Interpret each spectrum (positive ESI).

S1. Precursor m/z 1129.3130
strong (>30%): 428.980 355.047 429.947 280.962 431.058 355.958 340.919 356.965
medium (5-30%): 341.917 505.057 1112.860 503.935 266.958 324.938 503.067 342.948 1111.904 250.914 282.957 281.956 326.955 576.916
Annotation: Likely siloxane background ion. A better scan would help confirm this. (p = 0.93). RT 1531 s.

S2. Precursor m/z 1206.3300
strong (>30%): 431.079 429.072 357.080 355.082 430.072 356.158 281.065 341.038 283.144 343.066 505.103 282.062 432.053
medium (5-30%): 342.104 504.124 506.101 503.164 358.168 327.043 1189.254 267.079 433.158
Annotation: Likely siloxane background ion. A better scan would help confirm this. (p = 0.93). RT 1535 s.

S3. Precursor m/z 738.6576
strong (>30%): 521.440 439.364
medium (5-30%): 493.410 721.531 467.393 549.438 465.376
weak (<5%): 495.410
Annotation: Ion formula C45H88NO6+; adduct and structure open. A better scan would help confirm this. RT 1543 s.

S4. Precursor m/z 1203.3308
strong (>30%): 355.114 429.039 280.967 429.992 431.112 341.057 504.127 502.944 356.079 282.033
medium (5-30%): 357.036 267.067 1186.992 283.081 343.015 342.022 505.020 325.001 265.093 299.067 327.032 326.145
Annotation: Likely siloxane background ion. A better scan would help confirm this. (p = 0.93). RT 1545 s.

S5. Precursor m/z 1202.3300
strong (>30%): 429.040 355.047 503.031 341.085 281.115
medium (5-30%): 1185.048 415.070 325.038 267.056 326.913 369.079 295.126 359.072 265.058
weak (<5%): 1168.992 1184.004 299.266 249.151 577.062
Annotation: Likely siloxane background ion. A better scan would help confirm this. (p = 0.93). RT 1546 s.

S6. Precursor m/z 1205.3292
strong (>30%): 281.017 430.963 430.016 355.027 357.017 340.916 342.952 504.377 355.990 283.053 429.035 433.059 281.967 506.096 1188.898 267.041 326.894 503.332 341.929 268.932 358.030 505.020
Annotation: Likely siloxane background ion. A better scan would help confirm this. (p = 0.93). RT 1549 s.

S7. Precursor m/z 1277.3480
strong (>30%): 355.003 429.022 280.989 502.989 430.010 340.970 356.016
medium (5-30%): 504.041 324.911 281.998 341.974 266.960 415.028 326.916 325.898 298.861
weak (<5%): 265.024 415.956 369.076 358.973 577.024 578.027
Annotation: Likely siloxane background ion. A better scan would help confirm this. (p = 0.93). RT 1553 s.

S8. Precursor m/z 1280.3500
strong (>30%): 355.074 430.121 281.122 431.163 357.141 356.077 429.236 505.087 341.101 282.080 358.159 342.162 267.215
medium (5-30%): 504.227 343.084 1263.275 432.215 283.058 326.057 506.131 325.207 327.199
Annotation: Likely siloxane background ion. A better scan would help confirm this. (p = 0.93). RT 1564 s.

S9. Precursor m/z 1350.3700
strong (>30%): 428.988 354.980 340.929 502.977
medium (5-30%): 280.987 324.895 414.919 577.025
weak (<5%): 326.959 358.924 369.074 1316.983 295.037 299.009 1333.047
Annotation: Likely siloxane background ion. A better scan would help confirm this. (p = 0.92). RT 1572 s.

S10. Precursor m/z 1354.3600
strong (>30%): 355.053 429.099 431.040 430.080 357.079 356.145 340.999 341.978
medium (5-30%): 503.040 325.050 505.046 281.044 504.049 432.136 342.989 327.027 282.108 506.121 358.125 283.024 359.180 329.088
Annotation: Likely siloxane background ion. A better scan would help confirm this. (p = 0.93). RT 1572 s.

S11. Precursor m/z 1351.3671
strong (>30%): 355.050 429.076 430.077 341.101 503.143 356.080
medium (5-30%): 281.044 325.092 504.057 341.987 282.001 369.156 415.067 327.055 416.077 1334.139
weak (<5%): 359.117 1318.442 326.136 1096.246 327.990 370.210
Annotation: Likely siloxane background ion. A better scan would help confirm this. (p = 0.93). RT 1580 s.

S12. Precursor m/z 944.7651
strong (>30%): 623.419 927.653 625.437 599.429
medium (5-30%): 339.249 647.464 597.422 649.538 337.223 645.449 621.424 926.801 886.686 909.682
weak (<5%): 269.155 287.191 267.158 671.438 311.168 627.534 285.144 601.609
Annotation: Best ion formula, uncertain: C61H102NO6+. Class: Glycerolipids. (p = 0.79). RT 1585 s.
Fragment ions: 599.429: C37H59O6+; 623.419: C38H57NO6+•; 645.449: C42H61O5+; 647.464: C42H63O5+; 649.538: C40H73O6+; 886.686: C57H92NO6+ loss of C4H10

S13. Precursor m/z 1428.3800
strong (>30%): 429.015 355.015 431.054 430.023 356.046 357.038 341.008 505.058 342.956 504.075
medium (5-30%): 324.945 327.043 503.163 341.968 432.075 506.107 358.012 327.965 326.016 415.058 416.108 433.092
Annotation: Likely siloxane background ion. A better scan would help confirm this. (p = 0.93). RT 1587 s.

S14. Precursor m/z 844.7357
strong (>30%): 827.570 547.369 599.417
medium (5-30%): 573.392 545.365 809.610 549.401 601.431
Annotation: Ion formula C53H98NO6+; adduct and structure open. A better scan would help confirm this. Some main peaks are unassigned, so the spectrum may be mixed. RT 1591 s.

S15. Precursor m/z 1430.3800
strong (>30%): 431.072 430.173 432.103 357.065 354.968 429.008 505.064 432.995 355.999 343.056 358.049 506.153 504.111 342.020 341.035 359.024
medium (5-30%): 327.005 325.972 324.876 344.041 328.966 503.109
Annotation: Likely siloxane background ion. A better scan would help confirm this. (p = 0.93). RT 1591 s.

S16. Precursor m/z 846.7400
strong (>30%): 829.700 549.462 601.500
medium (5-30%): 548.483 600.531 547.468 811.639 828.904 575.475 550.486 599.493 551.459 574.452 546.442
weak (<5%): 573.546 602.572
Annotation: Best ion formula, uncertain: C53H98NO6+. The selected precursor is its M+2 isotope peak. RT 1593 s.

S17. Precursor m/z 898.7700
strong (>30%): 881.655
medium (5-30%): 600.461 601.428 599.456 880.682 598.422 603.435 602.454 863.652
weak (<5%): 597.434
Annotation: Best ion formula, uncertain: C57H102NO6+. The selected precursor is its M+2 isotope peak. RT 1599 s.

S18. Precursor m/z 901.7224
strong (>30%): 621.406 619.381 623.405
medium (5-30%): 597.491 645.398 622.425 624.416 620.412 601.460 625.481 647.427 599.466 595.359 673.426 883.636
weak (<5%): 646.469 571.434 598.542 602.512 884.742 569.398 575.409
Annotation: Best ion formula, uncertain: C57H98NaO6+. A better scan would help confirm this. RT 1608 s.

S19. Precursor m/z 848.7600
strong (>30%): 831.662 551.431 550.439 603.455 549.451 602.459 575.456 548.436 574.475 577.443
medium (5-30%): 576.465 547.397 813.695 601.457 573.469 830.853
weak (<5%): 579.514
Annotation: Best ion formula, uncertain: C53H100NO6+. The selected precursor is its M+2 isotope peak. RT 1620 s.

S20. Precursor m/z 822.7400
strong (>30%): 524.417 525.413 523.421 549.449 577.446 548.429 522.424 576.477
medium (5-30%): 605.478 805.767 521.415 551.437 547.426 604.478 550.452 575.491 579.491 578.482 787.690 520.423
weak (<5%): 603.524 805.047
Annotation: Best ion formula, uncertain: C51H98NO6+. The selected precursor is its M+2 isotope peak. RT 1620 s.

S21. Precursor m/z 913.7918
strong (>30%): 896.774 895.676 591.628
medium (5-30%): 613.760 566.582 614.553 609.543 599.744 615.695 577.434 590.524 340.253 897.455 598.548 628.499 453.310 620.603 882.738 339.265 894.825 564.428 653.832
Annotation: Ion formula C57H105N2O6+; adduct and structure open. This ion alone may not settle the call. RT 1624 s.

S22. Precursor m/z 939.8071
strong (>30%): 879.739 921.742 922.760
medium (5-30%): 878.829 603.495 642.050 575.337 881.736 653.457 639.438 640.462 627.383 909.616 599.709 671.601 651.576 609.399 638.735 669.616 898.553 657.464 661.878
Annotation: Best ion formula, uncertain: C59H107N2O6+. This ion alone may not settle the call. RT 1626 s.

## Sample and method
Sample origin: Homo sapiens
Mass spectrometer: LTQ Velos ETD
Clinical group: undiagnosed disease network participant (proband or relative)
Material: blood plasma
Method: LC-MS/MS lipidomics positive mode
Dataset: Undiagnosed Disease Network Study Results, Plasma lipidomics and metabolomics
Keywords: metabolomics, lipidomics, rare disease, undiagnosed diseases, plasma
